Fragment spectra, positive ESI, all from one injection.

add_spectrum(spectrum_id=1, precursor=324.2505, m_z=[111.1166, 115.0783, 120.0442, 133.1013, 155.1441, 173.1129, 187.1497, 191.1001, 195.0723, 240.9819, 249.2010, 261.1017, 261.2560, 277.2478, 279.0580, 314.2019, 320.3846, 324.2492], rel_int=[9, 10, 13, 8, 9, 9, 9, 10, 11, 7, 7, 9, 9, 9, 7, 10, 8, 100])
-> Small ions: 155.1441 C10H19O+, 133.1013 C10H13+, 111.1166 C8H15+. No formula scored well. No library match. Elutes at 5.7 min.

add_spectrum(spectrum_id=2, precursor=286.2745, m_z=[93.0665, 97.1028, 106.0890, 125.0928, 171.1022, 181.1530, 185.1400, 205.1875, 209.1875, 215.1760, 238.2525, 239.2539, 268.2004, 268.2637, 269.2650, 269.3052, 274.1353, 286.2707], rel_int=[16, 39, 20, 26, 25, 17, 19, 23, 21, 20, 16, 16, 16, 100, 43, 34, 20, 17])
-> Composition C17H36NO2+; not identified further. Much of the strong signal is not assigned to this ion. Elutes at 5.4 min.

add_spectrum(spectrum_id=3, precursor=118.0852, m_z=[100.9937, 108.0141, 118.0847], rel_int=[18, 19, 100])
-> Tentative composition C5H12NO2+. A better scan would help confirm this. Elutes at 5.4 min.

add_spectrum(spectrum_id=4, precursor=646.2640, m_z=[121.0657, 124.1452, 149.0596, 150.0633, 151.0621, 213.9877, 214.9630, 315.1222, 316.1252, 331.1862, 332.1490, 333.1555, 333.2063, 337.1028, 337.1588, 375.1843, 382.1396, 470.3572], rel_int=[6, 5, 100, 17, 9, 5, 5, 63, 22, 7, 23, 7, 5, 19, 7, 5, 5, 6], assignment=["C8H9O+", "", "C9H9O2+", "", "", "", "", "C18H19O5+", "", "", "C18H22NO5+", "C15H25O8+", "C20H29O4+", "", "C25H21O+", "", "", ""])
-> [2M+NH4]+ of C18H18O5; best candidate, uncertain: Diethylene glycol dibenzoate, O=C(OCCOCCOC(=O)c1ccccc1)c1ccccc1. Another ion of the same compound would help confirm this. Confidence 0.63. Elutes at 5.6 min.

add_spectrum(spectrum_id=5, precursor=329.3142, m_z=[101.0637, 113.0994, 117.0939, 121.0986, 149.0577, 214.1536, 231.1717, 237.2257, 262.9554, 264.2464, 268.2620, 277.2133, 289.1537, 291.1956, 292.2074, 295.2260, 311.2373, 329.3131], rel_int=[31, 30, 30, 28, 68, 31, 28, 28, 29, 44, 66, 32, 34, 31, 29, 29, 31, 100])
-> Tentative composition C19H41N2O2+. A better scan would help confirm this. Much of the strong signal is not assigned to this ion. Elutes at 5.5 min.

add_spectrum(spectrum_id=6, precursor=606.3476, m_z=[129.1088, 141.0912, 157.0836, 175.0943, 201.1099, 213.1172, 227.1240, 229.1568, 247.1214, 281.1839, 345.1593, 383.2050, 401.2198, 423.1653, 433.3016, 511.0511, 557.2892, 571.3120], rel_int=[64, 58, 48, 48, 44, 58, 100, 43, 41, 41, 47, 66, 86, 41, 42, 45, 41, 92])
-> Composition C29H52NO12+; not identified further. A better scan would help confirm this. Much of the strong signal is not assigned to this ion. Elutes at 5.2 min.

add_spectrum(spectrum_id=7, precursor=371.3249, m_z=[105.0697, 118.0510, 129.0574, 147.0685, 178.9045, 211.2173, 218.9895, 233.9305, 268.0344, 268.2639, 269.2653, 271.0567, 284.1556, 313.2121, 314.0507, 356.1861, 369.2452, 371.3266], rel_int=[3, 4, 3, 3, 4, 4, 3, 3, 4, 100, 28, 3, 3, 7, 4, 3, 3, 21], assignment=["", "", "", "", "", "", "", "", "", "C17H34NO+", "", "", "", "", "", "", "", "C21H43N2O3+ (precursor)"])
-> Tentative composition C21H43N2O3+. A better scan would help confirm this. Confidence 0.82. Elutes at 5.3 min.

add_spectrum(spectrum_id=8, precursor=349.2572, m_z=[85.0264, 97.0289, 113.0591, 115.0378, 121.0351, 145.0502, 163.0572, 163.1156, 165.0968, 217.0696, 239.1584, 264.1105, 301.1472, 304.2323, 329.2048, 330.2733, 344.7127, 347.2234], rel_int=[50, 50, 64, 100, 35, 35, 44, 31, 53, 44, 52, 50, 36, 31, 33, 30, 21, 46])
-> Tentative composition C18H37O6+. A better scan would help confirm this. Much of the strong signal is not assigned to this ion. Elutes at 5.4 min.

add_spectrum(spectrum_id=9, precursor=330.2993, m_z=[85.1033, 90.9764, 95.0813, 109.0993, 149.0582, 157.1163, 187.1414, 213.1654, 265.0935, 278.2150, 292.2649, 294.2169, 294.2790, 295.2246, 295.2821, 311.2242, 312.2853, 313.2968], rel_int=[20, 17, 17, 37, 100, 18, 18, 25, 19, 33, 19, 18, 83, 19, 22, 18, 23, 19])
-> Tentative composition C19H40NO3+. Much of the strong signal is not assigned to this ion. Elutes at 5.3 min.

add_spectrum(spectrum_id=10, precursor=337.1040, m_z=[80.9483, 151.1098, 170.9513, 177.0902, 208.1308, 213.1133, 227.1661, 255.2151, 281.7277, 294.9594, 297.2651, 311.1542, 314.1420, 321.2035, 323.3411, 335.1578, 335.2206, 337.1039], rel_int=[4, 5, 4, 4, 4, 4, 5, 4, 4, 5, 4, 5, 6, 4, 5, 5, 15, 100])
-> Tentative composition C18H18NaO5+. Another ion of the same compound would help confirm this. Elutes at 5.5 min.

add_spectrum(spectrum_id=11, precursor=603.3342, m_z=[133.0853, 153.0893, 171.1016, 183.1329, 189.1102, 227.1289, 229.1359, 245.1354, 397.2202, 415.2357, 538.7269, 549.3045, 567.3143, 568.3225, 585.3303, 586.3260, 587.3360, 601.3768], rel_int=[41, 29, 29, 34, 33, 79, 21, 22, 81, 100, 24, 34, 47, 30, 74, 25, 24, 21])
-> Tentative composition C30H51O12+. A better scan would help confirm this. Much of the strong signal is not assigned to this ion. Elutes at 5.4 min.

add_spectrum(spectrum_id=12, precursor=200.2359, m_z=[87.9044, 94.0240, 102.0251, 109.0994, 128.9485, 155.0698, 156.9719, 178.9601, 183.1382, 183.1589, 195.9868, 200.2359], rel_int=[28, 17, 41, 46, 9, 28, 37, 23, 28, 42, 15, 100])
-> Tentative composition C13H30N+. A better scan would help confirm this. Much of the strong signal is not assigned to this ion. Elutes at 5.0 min.

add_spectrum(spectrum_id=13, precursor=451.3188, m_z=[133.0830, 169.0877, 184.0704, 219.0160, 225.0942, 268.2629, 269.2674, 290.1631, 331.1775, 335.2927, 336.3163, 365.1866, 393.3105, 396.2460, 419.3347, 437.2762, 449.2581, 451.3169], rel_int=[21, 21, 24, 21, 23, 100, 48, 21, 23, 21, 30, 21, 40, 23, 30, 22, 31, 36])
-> Tentative composition C22H47N2O5S+. A better scan would help confirm this. Elutes at 5.4 min.

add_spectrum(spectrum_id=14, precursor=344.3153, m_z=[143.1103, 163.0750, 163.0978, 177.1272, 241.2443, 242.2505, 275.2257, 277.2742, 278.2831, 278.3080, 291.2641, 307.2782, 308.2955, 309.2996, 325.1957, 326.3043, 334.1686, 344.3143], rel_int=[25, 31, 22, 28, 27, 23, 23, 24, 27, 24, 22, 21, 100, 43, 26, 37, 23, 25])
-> Composition C20H42NO3+; not identified further. Much of the strong signal is not assigned to this ion. Elutes at 5.5 min.

add_spectrum(spectrum_id=15, precursor=415.2101, m_z=[86.0579, 91.0561, 113.1353, 119.0860, 119.1464, 129.0525, 130.0639, 135.0803, 149.0277, 156.0890, 181.0513, 226.1755, 230.1210, 297.0322, 355.0988, 363.1720, 371.1943, 415.2044], rel_int=[10, 10, 9, 100, 12, 16, 9, 22, 9, 10, 11, 10, 11, 10, 8, 10, 8, 14], assignment=["", "", "", "C9H11+", "", "C4H10NaO3+", "", "C9H11O+", "", "", "", "", "", "", "", "", "", "C22H32NaO6+ (precursor)"])
-> Tentative composition C22H32NaO6+. Confidence 0.81. Elutes at 5.4 min.

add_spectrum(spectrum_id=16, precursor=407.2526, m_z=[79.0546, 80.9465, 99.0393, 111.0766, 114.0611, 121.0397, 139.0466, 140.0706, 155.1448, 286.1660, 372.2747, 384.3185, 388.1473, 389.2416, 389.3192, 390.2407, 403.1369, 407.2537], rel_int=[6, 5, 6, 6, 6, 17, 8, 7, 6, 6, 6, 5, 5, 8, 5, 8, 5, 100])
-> Precursor loses H2O to 389.2416. Small ions: 79.0546 C6H7+. No formula scored well. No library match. Elutes at 5.2 min.

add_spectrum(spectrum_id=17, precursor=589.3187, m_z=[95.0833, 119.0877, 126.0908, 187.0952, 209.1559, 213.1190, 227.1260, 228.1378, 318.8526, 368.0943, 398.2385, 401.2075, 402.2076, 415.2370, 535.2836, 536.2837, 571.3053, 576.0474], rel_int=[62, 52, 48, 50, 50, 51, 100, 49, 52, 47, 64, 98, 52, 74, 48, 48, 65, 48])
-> Tentative composition C29H49O12+. Another ion of the same compound would help confirm this. Much of the strong signal is not assigned to this ion. Elutes at 5.2 min.

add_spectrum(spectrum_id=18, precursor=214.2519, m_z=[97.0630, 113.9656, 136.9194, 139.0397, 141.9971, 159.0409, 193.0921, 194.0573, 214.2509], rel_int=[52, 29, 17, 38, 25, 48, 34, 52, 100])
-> Tentative composition C14H32N+. A better scan would help confirm this. Much of the strong signal is not assigned to this ion. Elutes at 5.1 min.

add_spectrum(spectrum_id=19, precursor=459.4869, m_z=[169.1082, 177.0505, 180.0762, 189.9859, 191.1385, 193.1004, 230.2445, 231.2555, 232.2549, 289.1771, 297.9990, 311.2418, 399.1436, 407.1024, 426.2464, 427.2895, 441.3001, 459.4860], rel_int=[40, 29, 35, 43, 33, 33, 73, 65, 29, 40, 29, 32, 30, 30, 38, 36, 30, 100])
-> Tentative composition C28H63N2O2+. A better scan would help confirm this. Much of the strong signal is not assigned to this ion. Elutes at 5.2 min.

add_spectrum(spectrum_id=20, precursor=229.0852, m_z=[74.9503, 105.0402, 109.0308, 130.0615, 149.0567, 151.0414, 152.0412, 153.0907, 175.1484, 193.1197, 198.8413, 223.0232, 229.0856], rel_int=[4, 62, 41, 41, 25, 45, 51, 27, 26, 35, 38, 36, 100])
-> Tentative composition C14H13O3+. A better scan would help confirm this. Much of the strong signal is not assigned to this ion. Elutes at 5.6 min.

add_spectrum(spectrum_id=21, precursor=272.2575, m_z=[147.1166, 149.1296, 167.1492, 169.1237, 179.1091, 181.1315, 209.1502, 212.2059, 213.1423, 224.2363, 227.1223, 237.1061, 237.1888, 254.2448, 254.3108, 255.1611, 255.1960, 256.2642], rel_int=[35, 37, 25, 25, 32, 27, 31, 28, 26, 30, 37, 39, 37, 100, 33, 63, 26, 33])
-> Tentative composition C16H34NO2+. Much of the strong signal is not assigned to this ion. Elutes at 5.1 min.

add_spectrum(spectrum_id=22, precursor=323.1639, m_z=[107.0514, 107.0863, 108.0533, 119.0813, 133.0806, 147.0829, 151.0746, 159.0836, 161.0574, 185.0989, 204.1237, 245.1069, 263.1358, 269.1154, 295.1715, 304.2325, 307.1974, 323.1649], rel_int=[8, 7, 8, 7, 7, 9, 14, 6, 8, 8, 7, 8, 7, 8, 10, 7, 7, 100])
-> Composition C21H23O3+; not identified further. A better scan would help confirm this. Elutes at 5.4 min.

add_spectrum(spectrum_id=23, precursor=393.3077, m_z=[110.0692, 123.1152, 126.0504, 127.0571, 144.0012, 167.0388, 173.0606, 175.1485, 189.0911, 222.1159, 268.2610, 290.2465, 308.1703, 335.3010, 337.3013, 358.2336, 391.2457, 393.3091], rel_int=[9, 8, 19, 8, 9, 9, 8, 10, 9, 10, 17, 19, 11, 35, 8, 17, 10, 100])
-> Tentative composition C21H42N2NaO3+. Another ion of the same compound would help confirm this. Elutes at 5.4 min.

add_spectrum(spectrum_id=24, precursor=620.3593, m_z=[89.0601, 236.9837, 270.1440, 279.1310, 280.2015, 283.1609, 393.3779, 397.2216, 398.2307, 399.2548, 415.2256, 429.2354, 443.2022, 503.3419, 504.3013, 585.3287, 617.3813, 618.3548], rel_int=[65, 37, 37, 44, 40, 37, 38, 80, 48, 40, 96, 41, 37, 42, 43, 100, 42, 40], assignment=["C4H9O2+", "", "", "", "", "", "", "C21H33O7+", "", "C18H39O9+", "", "", "", "", "C21H46NO12+", "C30H49O11+ (H2O + NH3 lost)", "", ""])
-> Tentative composition C30H54NO12+. A better scan would help confirm this. Confidence 0.66. Elutes at 5.4 min.

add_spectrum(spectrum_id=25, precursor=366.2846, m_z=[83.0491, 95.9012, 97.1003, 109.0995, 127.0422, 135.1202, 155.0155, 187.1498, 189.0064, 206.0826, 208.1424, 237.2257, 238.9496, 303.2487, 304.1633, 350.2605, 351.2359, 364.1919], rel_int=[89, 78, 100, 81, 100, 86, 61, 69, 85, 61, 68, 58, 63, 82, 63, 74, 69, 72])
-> Tentative composition C18H40NO6+. A better scan would help confirm this. Much of the strong signal is not assigned to this ion. Elutes at 5.5 min.

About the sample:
Source: Homo sapiens
Mass spectrometer: maXis
Method: C18 positive ESI, maXis Q-TOF
Treatment: personal products resumed
Time: week 8
Material: skin swab, Arm
Clinical group: healthy
Dataset: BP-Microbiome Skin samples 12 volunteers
